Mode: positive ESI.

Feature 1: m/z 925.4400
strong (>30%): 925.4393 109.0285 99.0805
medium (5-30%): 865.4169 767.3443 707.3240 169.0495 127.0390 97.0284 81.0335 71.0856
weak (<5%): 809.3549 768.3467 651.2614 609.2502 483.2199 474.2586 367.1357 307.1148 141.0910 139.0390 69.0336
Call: Tentative composition C44H70NaO19+. Eluted at 8.4 min.
Peak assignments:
- 69.0336 C4H5O+
- 71.0856 C5H11+
- 81.0335 C5H5O+
- 97.0284 C5H5O2+
- 99.0805 C6H11O+
- 109.0285 C6H5O2+
- 127.0390 C6H7O3+
- 139.0390 C7H7O3+
- 141.0910 C8H13O2+
- 169.0495 C8H9O4+
- 307.1148 C14H20NaO6+
- 367.1357 C16H24NaO8+
- 474.2586 C25H39NaO7+•
- 483.2199 C22H36NaO10+
- 609.2502 C28H42NaO13+
- 651.2614 C30H44NaO14+
- 707.3240 C34H52NaO14+
- 767.3443 C36H56NaO16+
- 809.3549 C38H58NaO17+
- 865.4169 C42H66NaO17+ loss of C2H4O2
- 925.4393 C44H70NaO19+ (precursor)

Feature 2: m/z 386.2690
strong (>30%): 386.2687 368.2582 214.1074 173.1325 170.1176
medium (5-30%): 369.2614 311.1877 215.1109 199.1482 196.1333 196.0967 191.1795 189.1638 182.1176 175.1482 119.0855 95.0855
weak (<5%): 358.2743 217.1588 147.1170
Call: C24H36NO3+; most likely C24H35NO3 as [M+H]+. No structure assigned. Eluted at 8.4 min.
Peak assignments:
- 95.0855 C7H11+
- 119.0855 C9H11+
- 147.1170 C11H15+
- 170.1176 C9H16NO2+
- 173.1325 C13H17+
- 175.1482 C13H19+
- 182.1176 C10H16NO2+
- 189.1638 C14H21+
- 191.1795 C14H23+
- 196.0967 C10H14NO3+
- 196.1333 C11H18NO2+
- 199.1482 C15H19+
- 217.1588 C15H21O+
- 358.2743 C23H36NO2+ loss of CO
- 368.2582 C24H34NO2+ loss of H2O
- 386.2687 C24H36NO3+ (precursor)

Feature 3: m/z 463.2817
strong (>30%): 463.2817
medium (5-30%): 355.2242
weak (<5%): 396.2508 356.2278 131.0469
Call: C28H40NaO4+; most likely C28H40O4 as [M+Na]+. No structure assigned. Eluted at 8.5 min.
Peak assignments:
- 131.0469 C7H8NaO+
- 355.2242 C21H32NaO3+
- 463.2817 C28H40NaO4+ (precursor)
Ranked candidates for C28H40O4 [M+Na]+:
- Jiangxienone, CC(C)C(C)C=CC(C)C1CCC2C(=CC(=O)OC3(C)CCC=CC3=O)C(=O)CCC21C 0.48
- none of these 0.52

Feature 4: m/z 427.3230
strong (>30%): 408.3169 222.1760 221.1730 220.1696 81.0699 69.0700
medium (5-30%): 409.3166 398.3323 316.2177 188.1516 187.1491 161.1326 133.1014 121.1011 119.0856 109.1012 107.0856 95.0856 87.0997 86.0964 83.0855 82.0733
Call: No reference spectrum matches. No formula scored well. Low-mass fragments fit 161.1326 C12H17+, 133.1014 C10H13+, 121.1011 C9H13+, 119.0856 C9H11+, 109.1012 C8H13+, 107.0856 C8H11+, 95.0856 C7H11+, 86.0964 C5H12N+, 83.0855 C6H11+, 81.0699 C6H9+, 69.0700 C5H9+. Eluted at 8.5 min.

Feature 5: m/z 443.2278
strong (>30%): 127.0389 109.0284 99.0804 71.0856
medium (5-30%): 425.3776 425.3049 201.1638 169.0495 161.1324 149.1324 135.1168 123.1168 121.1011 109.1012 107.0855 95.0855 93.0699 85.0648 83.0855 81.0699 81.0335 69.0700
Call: Tentative composition C22H35O9+. Eluted at 8.5 min.
Peak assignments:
- 69.0700 C5H9+
- 71.0856 C5H11+
- 81.0335 C5H5O+
- 81.0699 C6H9+
- 83.0855 C6H11+
- 85.0648 C5H9O+
- 93.0699 C7H9+
- 95.0855 C7H11+
- 99.0804 C6H11O+
- 107.0855 C8H11+
- 109.0284 C6H5O2+
- 109.1012 C8H13+
- 121.1011 C9H13+
- 123.1168 C9H15+
- 127.0389 C6H7O3+
- 135.1168 C10H15+
- 149.1324 C11H17+
- 161.1324 C12H17+
- 169.0495 C8H9O4+
- 201.1638 C15H21+

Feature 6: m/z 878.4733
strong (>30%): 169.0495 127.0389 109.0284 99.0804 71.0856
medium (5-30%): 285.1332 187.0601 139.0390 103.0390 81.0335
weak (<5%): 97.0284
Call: C42H72NO18+; most likely C42H68O18 as [M+NH4]+. No structure assigned. Eluted at 8.5 min.
Peak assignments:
- 71.0856 C5H11+
- 81.0335 C5H5O+
- 97.0284 C5H5O2+
- 99.0804 C6H11O+
- 103.0390 C4H7O3+
- 109.0284 C6H5O2+
- 127.0389 C6H7O3+
- 139.0390 C7H7O3+
- 169.0495 C8H9O4+
- 187.0601 C8H11O5+
- 285.1332 C14H21O6+

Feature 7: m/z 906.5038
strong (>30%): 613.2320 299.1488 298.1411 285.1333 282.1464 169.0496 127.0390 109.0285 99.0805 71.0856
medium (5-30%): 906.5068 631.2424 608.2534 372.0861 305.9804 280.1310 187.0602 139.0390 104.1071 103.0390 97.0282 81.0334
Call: Tentative composition C44H76NO18+. This scan alone may not settle the call. Eluted at 8.5 min.
Peak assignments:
- 71.0856 C5H11+
- 81.0334 C5H5O+
- 97.0282 C5H5O2+
- 99.0805 C6H11O+
- 103.0390 C4H7O3+
- 109.0285 C6H5O2+
- 127.0390 C6H7O3+
- 139.0390 C7H7O3+
- 169.0496 C8H9O4+
- 187.0602 C8H11O5+
- 280.1310 C15H20O5+•
- 282.1464 C15H22O5+•
- 285.1333 C14H21O6+
- 298.1411 C15H22O6+•
- 299.1488 C15H23O6+
- 372.0861 C22H14NO5+
- 608.2534 C26H42NO15+
- 613.2320 C25H41O17+
- 631.2424 C25H43O18+
- 906.5068 C44H76NO18+ (precursor)

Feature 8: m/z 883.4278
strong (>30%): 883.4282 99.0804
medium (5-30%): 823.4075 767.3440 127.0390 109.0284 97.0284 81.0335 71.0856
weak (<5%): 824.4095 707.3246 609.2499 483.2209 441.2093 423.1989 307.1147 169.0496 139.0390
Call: C42H68NaO18+; most likely C42H68O18 as [M+Na]+. No structure assigned. Eluted at 8.6 min.
Peak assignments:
- 71.0856 C5H11+
- 81.0335 C5H5O+
- 97.0284 C5H5O2+
- 99.0804 C6H11O+
- 109.0284 C6H5O2+
- 127.0390 C6H7O3+
- 139.0390 C7H7O3+
- 169.0496 C8H9O4+
- 307.1147 C14H20NaO6+
- 423.1989 C20H32NaO8+
- 441.2093 C20H34NaO9+
- 609.2499 C28H42NaO13+
- 707.3246 C34H52NaO14+
- 767.3440 C36H56NaO16+
- 823.4075 C40H64NaO16+ loss of C2H4O2
- 883.4282 C42H68NaO18+ (precursor)

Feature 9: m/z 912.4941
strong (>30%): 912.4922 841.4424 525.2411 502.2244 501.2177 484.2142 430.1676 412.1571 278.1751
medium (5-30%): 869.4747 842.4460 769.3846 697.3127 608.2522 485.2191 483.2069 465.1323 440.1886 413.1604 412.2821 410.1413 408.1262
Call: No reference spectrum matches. No formula scored well. Eluted at 8.7 min.

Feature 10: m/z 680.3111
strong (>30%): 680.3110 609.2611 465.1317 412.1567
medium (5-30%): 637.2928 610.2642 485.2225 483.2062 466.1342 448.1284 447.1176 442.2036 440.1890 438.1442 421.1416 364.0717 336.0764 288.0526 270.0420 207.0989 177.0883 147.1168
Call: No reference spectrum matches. No formula scored well. Low-mass fragments fit 147.1168 C11H15+. Eluted at 8.7 min.

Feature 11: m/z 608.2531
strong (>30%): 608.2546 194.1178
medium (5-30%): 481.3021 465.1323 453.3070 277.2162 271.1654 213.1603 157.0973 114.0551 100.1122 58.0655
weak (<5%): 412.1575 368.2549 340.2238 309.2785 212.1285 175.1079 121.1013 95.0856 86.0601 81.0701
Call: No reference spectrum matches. No formula scored well. Low-mass fragments fit 157.0973 C7H13N2O2+, 121.1013 C9H13+, 114.0551 C5H8NO2+, 100.1122 C6H14N+, 95.0856 C7H11+, 86.0601 C4H8NO+, 81.0701 C6H9+, 58.0655 C3H8N+. Eluted at 8.7 min.

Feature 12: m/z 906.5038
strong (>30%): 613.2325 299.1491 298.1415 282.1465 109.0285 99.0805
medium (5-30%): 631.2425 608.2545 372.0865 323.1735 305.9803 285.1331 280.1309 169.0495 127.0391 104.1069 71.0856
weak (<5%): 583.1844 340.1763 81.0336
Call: Tentative composition C44H76NO18+. This scan alone may not settle the call. Eluted at 8.7 min.
Peak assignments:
- 71.0856 C5H11+
- 81.0336 C5H5O+
- 99.0805 C6H11O+
- 109.0285 C6H5O2+
- 127.0391 C6H7O3+
- 169.0495 C8H9O4+
- 280.1309 C15H20O5+•
- 282.1465 C15H22O5+•
- 285.1331 C14H21O6+
- 298.1415 C15H22O6+•
- 299.1491 C15H23O6+
- 340.1763 C17H26NO6+
- 372.0865 C22H14NO5+
- 608.2545 C26H42NO15+
- 613.2325 C25H41O17+
- 631.2425 C25H43O18+

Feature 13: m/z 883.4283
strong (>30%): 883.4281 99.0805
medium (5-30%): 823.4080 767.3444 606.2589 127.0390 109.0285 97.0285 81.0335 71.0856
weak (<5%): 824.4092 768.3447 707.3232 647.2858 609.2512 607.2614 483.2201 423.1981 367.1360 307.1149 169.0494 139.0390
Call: C42H68NaO18+; most likely C42H68O18 as [M+Na]+. No structure assigned. Eluted at 8.8 min.
Peak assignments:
- 71.0856 C5H11+
- 81.0335 C5H5O+
- 97.0285 C5H5O2+
- 99.0805 C6H11O+
- 109.0285 C6H5O2+
- 127.0390 C6H7O3+
- 139.0390 C7H7O3+
- 169.0494 C8H9O4+
- 307.1149 C14H20NaO6+
- 367.1360 C16H24NaO8+
- 423.1981 C20H32NaO8+
- 483.2201 C22H36NaO10+
- 609.2512 C28H42NaO13+
- 707.3232 C34H52NaO14+
- 767.3444 C36H56NaO16+
- 823.4080 C40H64NaO16+ loss of C2H4O2
- 883.4281 C42H68NaO18+ (precursor)

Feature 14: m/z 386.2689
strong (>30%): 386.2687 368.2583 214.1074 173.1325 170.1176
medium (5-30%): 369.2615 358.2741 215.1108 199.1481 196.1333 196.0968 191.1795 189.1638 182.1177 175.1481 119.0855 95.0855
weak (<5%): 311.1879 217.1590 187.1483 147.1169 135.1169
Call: C24H36NO3+; most likely C24H35NO3 as [M+H]+. No structure assigned. Eluted at 8.8 min.
Peak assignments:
- 95.0855 C7H11+
- 119.0855 C9H11+
- 135.1169 C10H15+
- 147.1169 C11H15+
- 170.1176 C9H16NO2+
- 173.1325 C13H17+
- 175.1481 C13H19+
- 182.1177 C10H16NO2+
- 187.1483 C14H19+
- 189.1638 C14H21+
- 191.1795 C14H23+
- 196.0968 C10H14NO3+
- 196.1333 C11H18NO2+
- 199.1481 C15H19+
- 217.1590 C15H21O+
- 358.2741 C23H36NO2+ loss of CO
- 368.2583 C24H34NO2+ loss of H2O
- 386.2687 C24H36NO3+ (precursor)

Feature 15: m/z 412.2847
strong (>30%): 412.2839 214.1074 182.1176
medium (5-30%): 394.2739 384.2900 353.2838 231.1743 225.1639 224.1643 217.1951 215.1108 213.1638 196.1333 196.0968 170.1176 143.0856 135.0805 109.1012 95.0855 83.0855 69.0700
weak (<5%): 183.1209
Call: Ion formula C26H38NO3+; adduct and structure open. Likely class: Prenol lipids. Eluted at 8.8 min.
Peak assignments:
- 69.0700 C5H9+
- 83.0855 C6H11+
- 95.0855 C7H11+
- 109.1012 C8H13+
- 135.0805 C9H11O+
- 143.0856 C11H11+
- 170.1176 C9H16NO2+
- 182.1176 C10H16NO2+
- 196.0968 C10H14NO3+
- 196.1333 C11H18NO2+
- 213.1638 C16H21+
- 217.1951 C16H25+
- 224.1643 C13H22NO2+
- 225.1639 C17H21+
- 231.1743 C16H23O+
- 353.2838 C25H37O+ loss of CHNO2
- 384.2900 C25H38NO2+ loss of CO
- 394.2739 C26H36NO2+ loss of H2O
- 412.2839 C26H38NO3+ (precursor)

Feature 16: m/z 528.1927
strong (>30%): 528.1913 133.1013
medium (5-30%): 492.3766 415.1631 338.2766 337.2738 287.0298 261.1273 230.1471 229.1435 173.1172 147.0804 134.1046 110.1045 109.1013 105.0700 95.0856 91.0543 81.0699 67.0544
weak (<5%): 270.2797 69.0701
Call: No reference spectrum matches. No formula scored well. Low-mass fragments fit 173.1172 C9H17O3+, 133.1013 C10H13+, 109.1013 C8H13+, 105.0700 C8H9+, 95.0856 C7H11+, 91.0543 C7H7+, 81.0699 C6H9+, 67.0544 C5H7+. Eluted at 8.8 min.

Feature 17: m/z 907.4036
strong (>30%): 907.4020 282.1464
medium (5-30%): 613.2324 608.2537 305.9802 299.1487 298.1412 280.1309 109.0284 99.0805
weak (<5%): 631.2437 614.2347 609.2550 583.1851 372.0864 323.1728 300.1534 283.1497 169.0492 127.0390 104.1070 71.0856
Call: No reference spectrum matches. No formula scored well. Low-mass fragments fit 127.0390 C6H7O3+, 109.0284 C6H5O2+, 104.1070 C5H14NO+, 99.0805 C6H11O+, 71.0856 C5H11+. Eluted at 8.8 min.

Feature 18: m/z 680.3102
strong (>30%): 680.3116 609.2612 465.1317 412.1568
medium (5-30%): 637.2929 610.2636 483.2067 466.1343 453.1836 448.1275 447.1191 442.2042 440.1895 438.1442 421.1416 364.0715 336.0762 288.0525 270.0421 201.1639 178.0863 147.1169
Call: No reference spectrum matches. No formula scored well. Low-mass fragments fit 147.1169 C11H15+. Eluted at 8.9 min.

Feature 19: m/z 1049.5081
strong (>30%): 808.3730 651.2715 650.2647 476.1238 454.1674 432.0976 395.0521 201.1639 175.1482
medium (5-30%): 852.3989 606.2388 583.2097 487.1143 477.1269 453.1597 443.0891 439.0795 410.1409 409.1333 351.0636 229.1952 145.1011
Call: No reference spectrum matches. No formula scored well. Low-mass fragments fit 145.1011 C11H13+. Eluted at 8.9 min.

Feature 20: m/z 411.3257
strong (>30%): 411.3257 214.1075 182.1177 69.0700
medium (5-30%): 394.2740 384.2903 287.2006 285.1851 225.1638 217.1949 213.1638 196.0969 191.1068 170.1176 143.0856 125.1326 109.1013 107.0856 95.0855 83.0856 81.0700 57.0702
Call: Ion formula C28H43O2+; adduct and structure open. This scan alone may not settle the call. Eluted at 8.9 min.
Peak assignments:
- 57.0702 C4H9+
- 69.0700 C5H9+
- 81.0700 C6H9+
- 83.0856 C6H11+
- 95.0855 C7H11+
- 107.0856 C8H11+
- 109.1013 C8H13+
- 125.1326 C9H17+
- 143.0856 C11H11+
- 191.1068 C12H15O2+
- 213.1638 C16H21+
- 217.1949 C16H25+
- 225.1638 C17H21+
- 285.1851 C19H25O2+
- 287.2006 C19H27O2+
- 411.3257 C28H43O2+ (precursor)

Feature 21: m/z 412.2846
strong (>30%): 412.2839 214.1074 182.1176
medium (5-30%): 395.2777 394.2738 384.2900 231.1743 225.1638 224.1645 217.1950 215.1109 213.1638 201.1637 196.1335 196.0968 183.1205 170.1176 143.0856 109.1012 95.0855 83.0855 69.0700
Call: Ion formula C26H38NO3+; adduct and structure open. Likely class: Prenol lipids. Eluted at 9.0 min.
Peak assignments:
- 69.0700 C5H9+
- 83.0855 C6H11+
- 95.0855 C7H11+
- 109.1012 C8H13+
- 143.0856 C11H11+
- 170.1176 C9H16NO2+
- 182.1176 C10H16NO2+
- 196.0968 C10H14NO3+
- 196.1335 C11H18NO2+
- 201.1637 C15H21+
- 213.1638 C16H21+
- 217.1950 C16H25+
- 224.1645 C13H22NO2+
- 225.1638 C17H21+
- 231.1743 C16H23O+
- 384.2900 C25H38NO2+ loss of CO
- 394.2738 C26H36NO2+ loss of H2O
- 412.2839 C26H38NO3+ (precursor)

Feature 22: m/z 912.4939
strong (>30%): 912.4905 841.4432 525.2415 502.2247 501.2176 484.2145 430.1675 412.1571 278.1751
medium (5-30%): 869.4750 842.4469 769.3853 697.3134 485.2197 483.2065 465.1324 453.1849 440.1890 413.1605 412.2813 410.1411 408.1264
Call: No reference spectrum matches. No formula scored well. Eluted at 9.1 min.

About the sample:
MS platform: Q Exactive
Preparation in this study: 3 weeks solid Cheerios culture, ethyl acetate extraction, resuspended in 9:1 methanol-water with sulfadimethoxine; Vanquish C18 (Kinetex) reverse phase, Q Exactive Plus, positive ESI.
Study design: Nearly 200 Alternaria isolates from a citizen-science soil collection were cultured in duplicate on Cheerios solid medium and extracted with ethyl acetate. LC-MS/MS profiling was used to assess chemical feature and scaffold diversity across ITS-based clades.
Run type: pooled QC
Method: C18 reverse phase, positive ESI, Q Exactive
Title: Chemical and Genetic Fungal Diversity
